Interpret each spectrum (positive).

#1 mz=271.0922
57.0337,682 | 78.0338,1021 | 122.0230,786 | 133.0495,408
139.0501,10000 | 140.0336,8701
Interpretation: Small ions: 139.0501 C6H7N2O2+, 78.0338 C5H4N+, 57.0337 C3H5O+. No confident formula. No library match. RT 8.5 min.

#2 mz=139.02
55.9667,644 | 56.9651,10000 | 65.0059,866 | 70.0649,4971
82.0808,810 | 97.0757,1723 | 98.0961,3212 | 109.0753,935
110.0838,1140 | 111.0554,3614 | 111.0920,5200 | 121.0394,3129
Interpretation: No confident formula. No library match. RT 8.5 min.

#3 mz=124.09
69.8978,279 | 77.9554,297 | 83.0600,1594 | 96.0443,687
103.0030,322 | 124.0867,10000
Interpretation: No confident formula. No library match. RT 8.5 min.

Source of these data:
Organism: Homo sapiens
Instrument: Q Exactive
Study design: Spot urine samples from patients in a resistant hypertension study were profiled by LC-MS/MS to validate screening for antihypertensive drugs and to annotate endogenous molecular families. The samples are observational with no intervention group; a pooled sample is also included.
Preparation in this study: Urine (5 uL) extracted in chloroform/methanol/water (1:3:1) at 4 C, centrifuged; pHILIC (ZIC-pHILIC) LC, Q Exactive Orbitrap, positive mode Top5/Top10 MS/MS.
Material: urine
Clinical group: resistant hypertension patients
Extract: chloroform/methanol/water (1:3:1)
Method: pHILIC, Q Exactive, positive mode MS/MS
Smoking: NonSmoker
Title: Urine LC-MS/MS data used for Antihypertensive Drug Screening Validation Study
